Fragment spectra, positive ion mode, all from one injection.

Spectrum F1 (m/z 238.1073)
strong (>30%): 120.080 [C8H10N+]
medium (5-30%): 95.088 102.988 104.057 104.951 107.047 110.068 115.050 119.050 [C8H7O+] 121.085 123.045 [C7H7O2+] 125.020 131.050 [C9H7O+] 134.059 135.082 139.122 147.029 147.104 149.059 [C9H9O2+ loss of C3H7NO2] 165.076 174.911 175.120 185.926 188.922 192.103 [C11H14NO2+ loss of CH2O2] 204.938 209.041 219.863
Which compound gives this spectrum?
Likely formula C12H15NO4 ([M+H]+, ion C12H16NO4+). Likely class: Carboxylic acids and derivatives. Confidence 0.80. Elutes at 169 s.

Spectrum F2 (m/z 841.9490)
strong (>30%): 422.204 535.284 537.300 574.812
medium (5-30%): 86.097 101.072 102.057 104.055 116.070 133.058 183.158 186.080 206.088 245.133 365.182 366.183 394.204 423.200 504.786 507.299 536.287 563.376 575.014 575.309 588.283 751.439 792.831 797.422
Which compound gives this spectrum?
Low-mass fragments fit 86.097 C5H12N+. Commonly read as 86.097 (leucine or isoleucine immonium), though other structures fit. No formula scored well. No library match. Elutes at 169 s.

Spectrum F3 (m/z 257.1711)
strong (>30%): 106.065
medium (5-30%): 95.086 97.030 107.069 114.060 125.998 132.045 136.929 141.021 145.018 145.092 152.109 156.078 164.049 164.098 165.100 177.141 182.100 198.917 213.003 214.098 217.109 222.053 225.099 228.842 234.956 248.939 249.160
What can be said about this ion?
No formula scored well. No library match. Elutes at 170 s.

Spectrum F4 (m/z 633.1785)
strong (>30%): 633.179 [C28H34NaO15+ (precursor)]
medium (5-30%): 303.089 331.100 [C12H20NaO9+] 483.109 [C19H24NaO13+]
weak (<5%): 85.029 [C4H5O2+] 129.055 [C6H9O3+] 153.018 [C7H5O4+] 175.000 [C7H4NaO4+] 177.056 195.029 [C9H7O5+] 219.021 304.088 325.069 [C16H14NaO6+] 332.101 337.053 [C13H14NaO9+] 341.036 343.075 345.097 [C18H17O7+] 359.042 377.055 395.069 401.066 419.065 467.227 477.132 485.077 487.120 [C22H24NaO11+] 503.080 [C21H20NaO13+]
Annotation?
[M+Na]+ of C28H34O15; probably Hesperidin, COc1ccc(C2CC(=O)c3c(O)cc(OC4OC(COC5OC(C)C(O)C(O)C5O)C(O)C(O)C4O)cc3O2)cc1O or a near isomer. Likely class: Flavonoids. Confidence 0.88. Elutes at 172 s.
Candidates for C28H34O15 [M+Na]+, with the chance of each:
Hesperidin, COc1ccc(C2CC(=O)c3c(O)cc(OC4OC(COC5OC(C)C(O)C(O)C5O)C(O)C(O)C4O)cc3O2)cc1O: 30%
Neohesperidin, COc1ccc(C2CC(=O)c3c(O)cc(OC4OC(CO)C(O)C(O)C4OC4OC(C)C(O)C(O)C4O)cc3O2)cc1O: 10%
COc1cc(C2CC(=O)c3c(O)cc(OC4OC(CO)C(O)C(O)C4OC4OC(C)C(O)C(O)C4O)cc3O2)ccc1O: 4%
something else: 56%

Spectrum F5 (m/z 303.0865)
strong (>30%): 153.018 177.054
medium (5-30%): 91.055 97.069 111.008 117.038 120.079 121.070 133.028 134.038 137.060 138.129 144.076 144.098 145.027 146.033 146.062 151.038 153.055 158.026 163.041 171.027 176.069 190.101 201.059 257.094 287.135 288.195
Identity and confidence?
Ion formula C16H15O6+; adduct and structure open. Possibly formed in the source. Elutes at 172 s.

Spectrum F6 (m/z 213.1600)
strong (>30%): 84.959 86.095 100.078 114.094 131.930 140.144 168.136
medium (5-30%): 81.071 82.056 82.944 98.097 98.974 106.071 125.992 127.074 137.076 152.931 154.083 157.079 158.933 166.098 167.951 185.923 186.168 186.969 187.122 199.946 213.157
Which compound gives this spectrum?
Ion formula C11H21N2O2+; adduct and structure open. Much of the strong signal is not assigned to this ion. Elutes at 174 s.

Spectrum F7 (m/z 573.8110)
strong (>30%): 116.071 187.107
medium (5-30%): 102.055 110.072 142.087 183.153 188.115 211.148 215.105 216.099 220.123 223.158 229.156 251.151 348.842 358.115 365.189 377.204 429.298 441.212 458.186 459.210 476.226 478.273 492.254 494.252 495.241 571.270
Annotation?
Low-mass fragments fit 142.087 C7H12NO2+, 116.071 C5H10NO2+, 102.055 C4H8NO2+. No formula scored well. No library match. Elutes at 174 s.

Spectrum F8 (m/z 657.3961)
strong (>30%): 263.140 [C14H19N2O3+] 360.190
medium (5-30%): 94.066 [C6H8N+] 98.060 [C5H8NO+] 136.071 [C3H10N3O3+] 141.114 [C6H13N4+] 150.091 [C9H12NO+] 185.094 [C11H11N3+•] 195.112 199.145 [C10H19N2O2+] 243.131 [C6H19N4O6+] 264.144 273.075 284.125 [C12H18N3O5+] 329.165 [C22H21N2O+] 334.166 355.211 361.185 385.986 393.945 414.123 429.399 456.180 497.219 502.906 521.684 546.988 579.953
Best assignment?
Tentative composition C34H53N6O7+. Confidence 0.56. Elutes at 175 s.
Candidates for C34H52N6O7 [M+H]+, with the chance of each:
CC(C)C(N)C(=O)NC(C(=O)NC(C(=O)N1CCCC1C(=O)N1CCCC1C(=O)NC(Cc1ccccc1)C(=O)O)C(C)C)C(C)C: 22%
something else: 78%

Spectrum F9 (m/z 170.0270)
strong (>30%): 124.022 [C6H6NS+ loss of CH2O2]
medium (5-30%): 90.903 93.069 96.941 97.012 123.013 [C6H5NS+•] 124.116 125.027 126.021 129.935 149.943 170.026 [C7H8NO2S+ (precursor)]
weak (<5%): 83.971 84.937 85.031 89.964 108.985 112.936 118.080 118.921 121.076 125.979 127.955 136.931 167.074
Identity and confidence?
Likely formula C7H7NO2S ([M+H]+, ion C7H8NO2S+). Confidence 0.78. Elutes at 175 s.

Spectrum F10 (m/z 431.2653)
strong (>30%): 86.097 [C5H12N+]
medium (5-30%): 87.065 126.089 131.002 140.070 141.108 146.061 [C9H8NO+] 152.090 170.060 [C11H8NO+] 188.071 [C11H10NO2+] 189.071 [C15H9+] 189.141 199.059 [C7H9N3O4+•] 199.186 203.035 205.097 [C11H13N2O2+] 225.059 261.106 271.065 271.129 272.048 299.137 309.119 329.786 343.169 349.930 364.695 412.421
What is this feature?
Tentative composition C23H35N4O4+. Confidence 0.55. Elutes at 175 s.

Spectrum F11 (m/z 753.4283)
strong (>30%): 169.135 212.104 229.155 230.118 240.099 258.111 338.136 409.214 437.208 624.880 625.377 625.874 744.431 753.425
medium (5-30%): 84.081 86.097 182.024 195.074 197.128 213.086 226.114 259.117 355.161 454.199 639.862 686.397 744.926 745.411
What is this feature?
Low-mass fragments fit 86.097 C5H12N+, 84.081 C5H10N+. Commonly read as 86.097 (leucine or isoleucine immonium), though other structures fit. No formula scored well. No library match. Elutes at 178 s.

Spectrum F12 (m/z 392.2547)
strong (>30%): 120.081 [C8H10N+]
medium (5-30%): 82.055 86.095 99.008 [C4H3O3+] 100.038 137.133 [C10H17+] 145.081 149.023 [C8H5O3+] 157.078 158.929 167.105 195.116 [C15H15+] 214.026 221.128 [C12H17N2O2+] 223.085 232.021 233.163 234.172 235.065 245.186 [C12H25N2O3+] 271.086 272.053 291.153 318.059 320.990 338.906 382.173
weak (<5%): 173.890
Identity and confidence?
Likely formula C21H33N3O4 ([M+H]+, ion C21H34N3O4+). Confidence 0.80. Elutes at 178 s.
Candidates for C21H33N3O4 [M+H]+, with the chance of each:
Phe-Ile-Leu, CCC(C)C(NC(=O)C(N)Cc1ccccc1)C(=O)NC(CC(C)C)C(=O)O: 11%
Leu-Phe-Leu, CC(C)CC(N)C(=O)NC(Cc1ccccc1)C(=O)NC(CC(C)C)C(=O)O: 11%
Ile-Phe-Leu, CCC(C)C(N)C(=O)NC(Cc1ccccc1)C(=O)NC(CC(C)C)C(=O)O: 8%
Phe-Ile-Ile, CCC(C)C(NC(=O)C(NC(=O)C(N)Cc1ccccc1)C(C)CC)C(=O)O: 7%
Leu-Phe-Ile, CCC(C)C(NC(=O)C(Cc1ccccc1)NC(=O)C(N)CC(C)C)C(=O)O: 6%
something else: 57%

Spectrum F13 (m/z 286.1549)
strong (>30%): 130.066 [C9H8N+]
medium (5-30%): 84.082 102.091 [C5H12NO+] 112.993 113.063 122.099 124.019 124.120 128.051 131.067 132.079 135.090 159.078 160.994 166.042 170.061 178.983 182.081 198.010 201.002 241.056 246.882 248.929 257.108 257.843 263.079 268.060 281.186
Identity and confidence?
Likely formula C16H19N3O2 ([M+H]+, ion C16H20N3O2+). Confidence 0.83. Elutes at 179 s.

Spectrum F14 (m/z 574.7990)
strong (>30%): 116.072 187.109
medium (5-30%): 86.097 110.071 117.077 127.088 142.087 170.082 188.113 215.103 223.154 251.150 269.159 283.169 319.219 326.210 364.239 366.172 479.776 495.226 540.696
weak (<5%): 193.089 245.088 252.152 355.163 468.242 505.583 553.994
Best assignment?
Low-mass fragments fit 170.082 C8H12NO3+, 142.087 C7H12NO2+, 110.071 C5H8N3+, 86.097 C5H12N+. Commonly read as 110.071 (histidine immonium), though other structures fit. No formula scored well. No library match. Elutes at 180 s.

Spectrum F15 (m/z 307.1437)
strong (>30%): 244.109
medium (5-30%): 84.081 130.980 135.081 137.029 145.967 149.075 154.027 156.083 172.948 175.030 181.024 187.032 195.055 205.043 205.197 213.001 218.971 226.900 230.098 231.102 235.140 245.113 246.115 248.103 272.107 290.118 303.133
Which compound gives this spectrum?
Tentative composition C19H19N2O2+. A better scan would help confirm this. Much of the strong signal is not assigned to this ion. Elutes at 181 s.

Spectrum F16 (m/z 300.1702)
strong (>30%): 130.066 [C9H8N+]
medium (5-30%): 77.040 80.950 110.058 114.982 115.012 117.071 124.040 [C6H6NO2+] 131.068 136.929 138.079 144.042 147.043 [C9H7O2+] 148.972 149.043 153.944 172.954 182.917 210.139 216.986 218.011 218.824 223.072 230.898 239.069 253.965 256.879 275.122
What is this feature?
Likely formula C17H21N3O2 ([M+H]+, ion C17H22N3O2+). Confidence 0.78. Elutes at 190 s.

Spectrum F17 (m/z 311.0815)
strong (>30%): 108.045 [C6H6NO+] 156.011 [C6H6NO2S+] 156.078 [C6H10N3O2+]
medium (5-30%): 92.049 [C6H6N+] 109.048 127.051 [C5H7N2O2+] 154.062 [C6H8N3O2+] 155.073 157.014 157.080 173.060 218.024 [C6H8N3O4S+ loss of C6H7N] 245.104 [C12H13N4O2+ loss of H2O2S] 311.080
weak (<5%): 93.057 96.043 107.059 120.050 126.062 157.047 158.008 226.924 230.082 236.035 237.107 263.219 309.074 309.224
Best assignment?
[M+H]+ of C12H14N4O4S, probably Sulfadimethoxine, COc1cc(NS(=O)(=O)c2ccc(N)cc2)nc(OC)n1. Likely class: Benzene and substituted derivatives. Confidence 0.78. Elutes at 202 s.
Candidates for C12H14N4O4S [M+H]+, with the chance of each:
Sulfadimethoxine, COc1cc(NS(=O)(=O)c2ccc(N)cc2)nc(OC)n1: 78%
sulphamoprine, COc1cc(OC)nc(NS(=O)(=O)c2ccc(N)cc2)n1: 9%
Sulfadoxine, COc1ncnc(NS(=O)(=O)c2ccc(N)cc2)c1OC: 5%
something else: 8%

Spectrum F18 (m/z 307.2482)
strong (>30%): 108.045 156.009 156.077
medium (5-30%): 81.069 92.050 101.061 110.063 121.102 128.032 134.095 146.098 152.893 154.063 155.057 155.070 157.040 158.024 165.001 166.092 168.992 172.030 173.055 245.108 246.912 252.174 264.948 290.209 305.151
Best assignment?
Low-mass fragments fit 121.102 C9H13+, 108.045 C6H6NO+, 92.050 C6H6N+, 81.069 C6H9+. No formula scored well. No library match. Elutes at 203 s.

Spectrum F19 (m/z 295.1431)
strong (>30%): 120.082 [C8H10N+]
medium (5-30%): 92.062 110.977 121.082 130.066 [C9H8N+] 131.074 [C9H9N+•] 141.071 [C11H9+] 144.087 158.061 [C10H8NO+] 159.966 174.951 189.975 195.986 208.040 217.076 [C15H9N2+ loss of C3H10O2] 220.108 222.125 233.148
weak (<5%): 85.041 95.085 [C7H11+] 110.072 119.075 132.078 190.957 196.911 223.917 235.069 266.816
Annotation?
Likely formula C18H18N2O2 ([M+H]+, ion C18H19N2O2+). A better scan would help confirm this. Confidence 0.72. Elutes at 209 s.

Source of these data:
Organism or sample type: Bacteroides ovatus
Mass spectrometer: maXis
Study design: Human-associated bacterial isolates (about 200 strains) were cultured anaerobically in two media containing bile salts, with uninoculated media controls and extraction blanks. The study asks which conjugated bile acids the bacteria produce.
Extract: methanol
Strain: Bacteroides ovatus 3_8_47FAA
Time: 72 h anaerobic incubation
Medium: fecal culture medium with bile salts
Method: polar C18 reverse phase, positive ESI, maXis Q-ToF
Material: bacterial culture
Title: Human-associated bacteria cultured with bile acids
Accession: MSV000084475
